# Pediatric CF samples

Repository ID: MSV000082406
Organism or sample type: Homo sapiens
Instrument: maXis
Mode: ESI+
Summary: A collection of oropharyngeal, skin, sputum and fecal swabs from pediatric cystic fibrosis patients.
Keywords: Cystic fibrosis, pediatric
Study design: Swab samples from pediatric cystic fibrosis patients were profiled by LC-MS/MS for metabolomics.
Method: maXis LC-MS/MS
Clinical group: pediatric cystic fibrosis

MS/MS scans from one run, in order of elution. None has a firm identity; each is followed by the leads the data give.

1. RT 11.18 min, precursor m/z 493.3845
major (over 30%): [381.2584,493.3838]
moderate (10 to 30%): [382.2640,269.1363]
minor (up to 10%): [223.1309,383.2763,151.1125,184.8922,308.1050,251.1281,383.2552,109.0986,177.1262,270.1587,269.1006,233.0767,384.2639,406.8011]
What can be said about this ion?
Ion C28H54NaO5+, likely [M+Na]+ of C28H54O5; structure open.
Peaks: 223.1309 C11H20NaO3+ | 381.2584 C20H38NaO5+ | 493.3838 C28H54NaO5+ (precursor)
Ranked candidates for C28H54O5 [M+Na]+: 2-ethylhexyl 6-[6-(2-ethylhexoxy)-6-oxohexoxy]hexanoate, CCCCC(CC)COC(=O)CCCCCOCCCCCC(=O)OCC(CC)CCCC, p=0.21 | CCCCC(CC)COC(=O)CC(OCC(CC)CCCC)C(=O)OCC(CC)CCCC (in silico), p=0.03 | other, p=0.76

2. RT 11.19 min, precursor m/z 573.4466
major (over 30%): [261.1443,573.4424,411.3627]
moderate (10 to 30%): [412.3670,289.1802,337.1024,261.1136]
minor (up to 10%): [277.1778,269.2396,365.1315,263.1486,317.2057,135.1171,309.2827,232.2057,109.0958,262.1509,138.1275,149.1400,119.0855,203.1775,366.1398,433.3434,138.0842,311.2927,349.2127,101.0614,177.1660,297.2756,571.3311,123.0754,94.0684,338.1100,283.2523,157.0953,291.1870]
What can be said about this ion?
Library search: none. Tentative formulas, best first: C31H61N2O7+, score 0.10. Small ions: 149.1400 C5H17N4O+, 138.1275 C9H16N+, 135.1171 C10H15+, 119.0855 C9H11+.

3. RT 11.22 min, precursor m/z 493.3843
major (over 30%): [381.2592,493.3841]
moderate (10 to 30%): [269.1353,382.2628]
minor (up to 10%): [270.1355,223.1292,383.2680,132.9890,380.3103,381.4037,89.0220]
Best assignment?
Ion C28H54NaO5+, likely [M+Na]+ of C28H54O5; structure open.
Peaks: 269.1353 C12H22NaO5+ | 381.2592 C20H38NaO5+ | 493.3841 C28H54NaO5+ (precursor)
Ranked candidates for C28H54O5 [M+Na]+: 2-ethylhexyl 6-[6-(2-ethylhexoxy)-6-oxohexoxy]hexanoate, CCCCC(CC)COC(=O)CCCCCOCCCCCC(=O)OCC(CC)CCCC, p=0.21 | CCCCC(CC)COC(=O)CC(OCC(CC)CCCC)C(=O)OCC(CC)CCCC (in silico), p=0.03 | other, p=0.76

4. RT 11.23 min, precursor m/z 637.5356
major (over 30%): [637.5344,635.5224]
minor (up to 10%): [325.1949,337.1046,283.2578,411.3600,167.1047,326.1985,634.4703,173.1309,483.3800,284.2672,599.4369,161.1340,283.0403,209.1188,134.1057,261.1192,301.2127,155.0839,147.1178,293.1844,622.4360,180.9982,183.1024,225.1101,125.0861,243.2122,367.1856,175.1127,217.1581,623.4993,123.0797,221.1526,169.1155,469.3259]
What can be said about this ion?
Ion formula probably C39H73O6+. A better scan would help confirm this.

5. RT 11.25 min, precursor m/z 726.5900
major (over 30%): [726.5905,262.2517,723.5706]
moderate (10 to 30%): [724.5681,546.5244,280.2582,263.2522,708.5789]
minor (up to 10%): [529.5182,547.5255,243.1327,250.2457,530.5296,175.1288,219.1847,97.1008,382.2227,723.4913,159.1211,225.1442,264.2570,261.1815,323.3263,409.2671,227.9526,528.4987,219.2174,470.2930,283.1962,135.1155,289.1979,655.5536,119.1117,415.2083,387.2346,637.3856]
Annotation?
Probably HexCer 36:2;O2, C42H79NO8, as [M+H]+. A better scan would help confirm this.
Peaks: 97.1008 C7H13+ | 135.1155 C10H15+ | 262.2517 C18H32N+ | 382.2227 C20H32NO6+ | 387.2346 C20H35O7+ | 528.4987 C32H66NO4+ | 529.5182 C33H69O4+ | 530.5296 C36H68NO+ | 546.5244 C36H68NO2+ | 708.5789 C42H78NO7+ (loss of H2O) | 726.5905 C42H80NO8+ (precursor)

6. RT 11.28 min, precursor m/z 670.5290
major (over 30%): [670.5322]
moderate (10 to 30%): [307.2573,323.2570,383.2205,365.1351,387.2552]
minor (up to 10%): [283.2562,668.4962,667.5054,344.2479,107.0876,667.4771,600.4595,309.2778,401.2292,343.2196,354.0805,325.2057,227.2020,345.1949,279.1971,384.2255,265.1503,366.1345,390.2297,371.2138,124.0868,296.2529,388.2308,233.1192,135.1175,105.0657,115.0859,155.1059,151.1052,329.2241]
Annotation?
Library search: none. Formula: undetermined. Small ions: 115.0859 C5H11N2O+, 105.0657 C3H9N2O2+.

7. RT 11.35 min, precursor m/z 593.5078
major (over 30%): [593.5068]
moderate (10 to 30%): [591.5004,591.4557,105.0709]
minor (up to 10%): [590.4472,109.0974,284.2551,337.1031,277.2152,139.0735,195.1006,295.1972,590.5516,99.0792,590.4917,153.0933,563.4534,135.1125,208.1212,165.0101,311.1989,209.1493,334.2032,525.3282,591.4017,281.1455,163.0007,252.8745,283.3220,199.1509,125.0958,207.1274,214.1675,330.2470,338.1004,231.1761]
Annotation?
Ion formula probably C35H70NaO5+. Another ion of the same compound would help confirm this.

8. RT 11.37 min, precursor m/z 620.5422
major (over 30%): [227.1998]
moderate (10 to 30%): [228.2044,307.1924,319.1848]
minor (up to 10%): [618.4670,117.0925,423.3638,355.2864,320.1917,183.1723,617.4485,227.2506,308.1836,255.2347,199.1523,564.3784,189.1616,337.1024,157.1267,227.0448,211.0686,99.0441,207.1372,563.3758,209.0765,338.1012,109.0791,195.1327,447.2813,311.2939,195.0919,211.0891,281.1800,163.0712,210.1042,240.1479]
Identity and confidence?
Tentatively CCCCCCCCCCCCCOCCOCCOCCOCCOCCOC(=O)CCCCCCCCCCC or a related isomer (C35H70O7, [M+NH4]+).
Peaks: 227.1998 C14H27O2+
Ranked candidates for C35H70O7 [M+NH4]+: CCCCCCCCCCCCCOCCOCCOCCOCCOCCOC(=O)CCCCCCCCCCC, p=0.55 | other, p=0.45
